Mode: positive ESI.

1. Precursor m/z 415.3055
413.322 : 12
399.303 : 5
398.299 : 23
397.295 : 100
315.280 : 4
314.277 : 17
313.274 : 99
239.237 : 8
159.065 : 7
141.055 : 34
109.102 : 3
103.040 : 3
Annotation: Tentative composition C23H43O6+. RT 498 s.
Annotated peaks: 141.055 C7H9O3+; 159.065 C7H11O4+; 239.237 C16H31O+; 313.274 C19H37O3+; 397.295 C23H41O5+ (loss of H2O)

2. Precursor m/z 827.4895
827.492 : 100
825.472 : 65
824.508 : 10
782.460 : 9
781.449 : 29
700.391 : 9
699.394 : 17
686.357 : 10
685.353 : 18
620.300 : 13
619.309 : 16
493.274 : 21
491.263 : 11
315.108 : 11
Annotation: Losses from the precursor: C2H6O to 781.449. RT 523 s.

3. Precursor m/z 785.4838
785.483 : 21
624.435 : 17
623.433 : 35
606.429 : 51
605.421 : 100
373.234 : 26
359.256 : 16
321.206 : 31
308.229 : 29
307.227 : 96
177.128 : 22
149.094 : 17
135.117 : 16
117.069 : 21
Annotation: Losses from the precursor: C6H10O5 to 623.433, C6H12O6 to 605.421. Fragments with one fitting formula: 135.117 C10H15+, 117.069 C9H9+. RT 505 s.

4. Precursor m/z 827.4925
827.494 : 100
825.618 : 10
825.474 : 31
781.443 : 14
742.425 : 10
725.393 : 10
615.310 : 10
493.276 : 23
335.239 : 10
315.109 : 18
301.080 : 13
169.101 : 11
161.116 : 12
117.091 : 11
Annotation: Fragments with one fitting formula: 169.101 C13H13+. RT 528 s.

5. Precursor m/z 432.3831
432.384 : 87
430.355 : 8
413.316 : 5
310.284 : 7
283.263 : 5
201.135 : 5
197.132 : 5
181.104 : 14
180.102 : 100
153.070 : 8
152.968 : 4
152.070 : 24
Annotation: Ranked ion formulas (unconfirmed): C28H50NO2+ (score 0.72, explains 58%). Top candidate: [M+H]+ of C28H49NO2. If C28H50NO2+: peaks explained: 283.263 C18H35O2+, 197.132 C15H17+, 180.102 C10H14NO2+, 153.070 C12H9+, 152.070 C8H10NO2+. RT 537 s.

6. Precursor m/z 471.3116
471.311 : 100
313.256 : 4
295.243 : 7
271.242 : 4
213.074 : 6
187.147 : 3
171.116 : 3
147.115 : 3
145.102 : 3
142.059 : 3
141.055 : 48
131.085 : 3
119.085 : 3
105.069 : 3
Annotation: Tentative composition C29H43O5+. This ion alone may not settle the call. Confidence 0.77. RT 490 s.
Annotated peaks: 105.069 C8H9+; 119.085 C9H11+; 131.085 C10H11+; 141.055 C7H9O3+; 171.116 C13H15+; 187.147 C14H19+; 213.074 C10H13O5+; 271.242 C20H31+; 295.243 C22H31+; 471.311 C29H43O5+ precursor

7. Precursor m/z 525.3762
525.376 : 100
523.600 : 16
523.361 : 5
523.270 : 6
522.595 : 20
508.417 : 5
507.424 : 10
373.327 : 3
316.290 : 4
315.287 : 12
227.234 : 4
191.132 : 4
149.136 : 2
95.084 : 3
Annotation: Tentative composition C28H54NaO7+. This scan alone may not settle the call. RT 530 s.

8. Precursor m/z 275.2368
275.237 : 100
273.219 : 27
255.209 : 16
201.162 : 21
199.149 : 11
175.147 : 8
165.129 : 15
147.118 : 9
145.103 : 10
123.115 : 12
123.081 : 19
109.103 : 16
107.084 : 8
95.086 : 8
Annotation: The ion is C19H31O+. This scan alone may not settle the call. RT 493 s.

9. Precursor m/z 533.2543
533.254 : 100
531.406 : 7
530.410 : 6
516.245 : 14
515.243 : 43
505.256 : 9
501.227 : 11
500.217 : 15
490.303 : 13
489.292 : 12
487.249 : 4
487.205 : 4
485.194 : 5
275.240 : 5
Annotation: Tentative composition C33H33N4O3+. This scan alone may not settle the call. RT 522 s.

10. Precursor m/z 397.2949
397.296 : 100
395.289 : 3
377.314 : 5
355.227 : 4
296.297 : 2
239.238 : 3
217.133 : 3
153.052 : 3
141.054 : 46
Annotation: Tentative composition C23H41O5+. This scan alone may not settle the call. Confidence 0.71. RT 489 s.
Annotated peaks: 141.054 C7H9O3+; 239.238 C16H31O+

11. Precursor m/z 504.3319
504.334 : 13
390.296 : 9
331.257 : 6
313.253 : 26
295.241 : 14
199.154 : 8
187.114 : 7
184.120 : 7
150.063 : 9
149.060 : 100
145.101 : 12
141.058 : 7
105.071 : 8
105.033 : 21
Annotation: Tentative composition C29H46NO6+. Confidence 0.63. RT 500 s.
Annotated peaks: 105.033 C7H5O+; 145.101 C11H13+; 149.060 C9H9O2+; 295.241 C22H31+; 313.253 C22H33O+; 504.334 C29H46NO6+ precursor

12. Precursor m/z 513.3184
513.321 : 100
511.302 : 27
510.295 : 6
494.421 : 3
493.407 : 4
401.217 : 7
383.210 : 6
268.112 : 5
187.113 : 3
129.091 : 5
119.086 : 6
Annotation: Fragments with one fitting formula: 119.086 C9H11+. Ranked ion formulas (unconfirmed): C26H45N2O8+ (score 0.10, explains 85%). RT 510 s.

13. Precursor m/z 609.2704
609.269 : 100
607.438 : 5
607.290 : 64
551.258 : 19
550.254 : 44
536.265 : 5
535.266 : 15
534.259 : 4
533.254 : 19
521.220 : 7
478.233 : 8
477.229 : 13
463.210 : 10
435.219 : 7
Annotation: Tentative composition C35H37N4O6+. This scan alone may not settle the call. Confidence 0.78. RT 532 s.
Annotated peaks: 477.229 C30H29N4O2+; 478.233 C27H32N3O5+; 521.220 C31H29N4O4+ (loss of C4H8O2); 533.254 C33H33N4O3+ (loss of C2H4O3); 550.254 C33H34N4O4+•; 609.269 C35H37N4O6+ precursor

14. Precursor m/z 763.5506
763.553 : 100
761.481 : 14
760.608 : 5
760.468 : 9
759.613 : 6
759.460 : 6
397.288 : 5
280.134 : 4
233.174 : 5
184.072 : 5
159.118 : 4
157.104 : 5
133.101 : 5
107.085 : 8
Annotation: Fragments with one fitting formula: 159.118 C12H15+, 133.101 C10H13+, 107.085 C8H11+. RT 524 s.

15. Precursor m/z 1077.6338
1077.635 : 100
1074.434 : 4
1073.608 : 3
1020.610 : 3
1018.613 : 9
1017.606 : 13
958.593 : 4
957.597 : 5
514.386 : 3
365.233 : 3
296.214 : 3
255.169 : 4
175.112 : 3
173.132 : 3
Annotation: Losses from the precursor: C2H4O2 to 1017.606. Fragments with one fitting formula: 173.132 C13H17+. RT 539 s.

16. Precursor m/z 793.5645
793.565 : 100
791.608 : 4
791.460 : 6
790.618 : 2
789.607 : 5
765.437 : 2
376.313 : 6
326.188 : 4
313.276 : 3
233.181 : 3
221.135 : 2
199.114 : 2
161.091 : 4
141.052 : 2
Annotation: Tentative composition C40H82NaO13+. This ion alone may not settle the call. RT 492 s.

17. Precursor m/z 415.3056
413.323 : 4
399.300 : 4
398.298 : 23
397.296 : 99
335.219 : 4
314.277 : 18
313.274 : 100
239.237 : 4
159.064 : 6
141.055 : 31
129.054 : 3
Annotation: Tentative composition C23H43O6+. RT 501 s.
Annotated peaks: 141.055 C7H9O3+; 159.064 C7H11O4+; 239.237 C16H31O+; 313.274 C19H37O3+; 335.219 C20H31O4+ (loss of C3H12O2); 397.296 C23H41O5+ (loss of H2O)

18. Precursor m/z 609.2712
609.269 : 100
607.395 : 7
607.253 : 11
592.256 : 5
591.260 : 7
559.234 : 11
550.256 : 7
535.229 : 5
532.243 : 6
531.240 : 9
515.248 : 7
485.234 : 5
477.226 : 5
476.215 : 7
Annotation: Tentative composition C35H37N4O6+. Class: Tetrapyrroles and derivatives. Confidence 0.62. RT 494 s.
Annotated peaks: 476.215 C27H30N3O5+; 531.240 C33H31N4O3+ (loss of C2H6O3); 532.243 C30H34N3O6+ (loss of C5H3N); 559.234 C34H31N4O4+ (loss of CH6O2); 591.260 C35H35N4O5+ (loss of H2O); 609.269 C35H37N4O6+ precursor

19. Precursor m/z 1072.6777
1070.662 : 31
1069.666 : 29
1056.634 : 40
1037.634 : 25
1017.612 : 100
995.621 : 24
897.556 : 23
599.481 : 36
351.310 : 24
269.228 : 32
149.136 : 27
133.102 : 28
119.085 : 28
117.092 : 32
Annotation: Fragments with one fitting formula: 133.102 C10H13+. RT 544 s.

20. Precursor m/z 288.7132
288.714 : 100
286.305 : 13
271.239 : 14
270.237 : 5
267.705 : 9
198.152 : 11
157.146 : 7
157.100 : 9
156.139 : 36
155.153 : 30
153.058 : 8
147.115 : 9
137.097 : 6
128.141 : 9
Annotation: No annotation. RT 534 s.

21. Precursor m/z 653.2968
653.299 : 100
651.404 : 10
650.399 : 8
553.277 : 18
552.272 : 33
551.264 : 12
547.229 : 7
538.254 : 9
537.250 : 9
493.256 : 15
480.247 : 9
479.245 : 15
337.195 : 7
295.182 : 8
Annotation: C37H41N4O7+; most likely C37H40N4O7 as [M+H]+. No structure assigned. Confidence 0.76. RT 530 s.
Annotated peaks: 295.182 C19H23N2O+; 480.247 C27H34N3O5+; 537.250 C32H33N4O4+; 538.254 C29H36N3O7+; 547.229 C30H33N3O7+•; 551.264 C33H35N4O4+; 653.299 C37H41N4O7+ precursor

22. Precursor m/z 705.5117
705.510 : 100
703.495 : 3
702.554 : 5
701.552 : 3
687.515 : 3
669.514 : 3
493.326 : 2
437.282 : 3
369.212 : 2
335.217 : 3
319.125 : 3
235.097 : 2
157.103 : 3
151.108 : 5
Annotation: Tentative composition C36H74NaO11+. This ion alone may not settle the call. RT 503 s.

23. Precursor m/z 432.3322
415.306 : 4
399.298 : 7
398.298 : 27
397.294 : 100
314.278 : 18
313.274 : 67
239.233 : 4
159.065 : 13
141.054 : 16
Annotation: Tentative composition C23H46NO6+. RT 501 s.
Annotated peaks: 141.054 C7H9O3+; 159.065 C7H11O4+; 313.274 C19H37O3+; 397.294 C23H41O5+ (loss of H2O + NH3); 415.306 C23H43O6+ (loss of NH3)

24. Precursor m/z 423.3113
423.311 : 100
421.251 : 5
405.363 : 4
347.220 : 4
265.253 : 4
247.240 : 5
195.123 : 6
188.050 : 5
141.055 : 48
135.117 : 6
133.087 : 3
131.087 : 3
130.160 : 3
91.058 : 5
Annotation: Fragments with one fitting formula: 135.117 C10H15+, 133.087 C6H13O3+. RT 511 s.

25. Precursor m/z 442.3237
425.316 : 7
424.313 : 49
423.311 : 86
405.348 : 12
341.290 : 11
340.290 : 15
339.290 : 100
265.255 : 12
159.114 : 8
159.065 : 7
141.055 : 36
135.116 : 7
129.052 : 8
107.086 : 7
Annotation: Losses from the precursor: H2O to 424.313. Fragments with one fitting formula: 141.055 C7H9O3+, 107.086 C8H11+. RT 513 s.

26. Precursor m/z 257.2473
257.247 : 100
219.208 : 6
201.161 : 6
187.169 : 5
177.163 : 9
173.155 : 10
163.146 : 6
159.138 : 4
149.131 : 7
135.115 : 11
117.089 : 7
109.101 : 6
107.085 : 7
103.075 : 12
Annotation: C16H33O2+; most likely C16H32O2 as [M+H]+. No structure assigned. RT 519 s.

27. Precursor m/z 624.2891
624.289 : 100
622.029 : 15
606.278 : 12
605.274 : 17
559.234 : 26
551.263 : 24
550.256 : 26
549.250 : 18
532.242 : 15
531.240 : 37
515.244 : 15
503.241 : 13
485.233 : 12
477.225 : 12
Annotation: Losses from the precursor: H2O to 606.278. RT 520 s.

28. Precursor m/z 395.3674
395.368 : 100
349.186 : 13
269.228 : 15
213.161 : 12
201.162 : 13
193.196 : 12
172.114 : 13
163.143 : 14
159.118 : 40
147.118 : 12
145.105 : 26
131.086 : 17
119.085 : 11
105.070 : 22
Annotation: The ion is C29H47+. May be an in-source fragment. RT 540 s.

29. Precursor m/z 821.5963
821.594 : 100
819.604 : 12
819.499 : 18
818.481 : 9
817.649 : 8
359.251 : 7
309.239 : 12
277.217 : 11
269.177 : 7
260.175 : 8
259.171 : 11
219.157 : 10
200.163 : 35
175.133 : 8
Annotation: No annotation. RT 543 s.

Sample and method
Sample origin: Cyanobacteria
Acquired on: maXis
Study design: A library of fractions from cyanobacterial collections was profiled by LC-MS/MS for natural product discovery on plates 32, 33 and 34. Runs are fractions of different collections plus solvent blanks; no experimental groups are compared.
Project: Cyanobacteria Plate 32 33 34
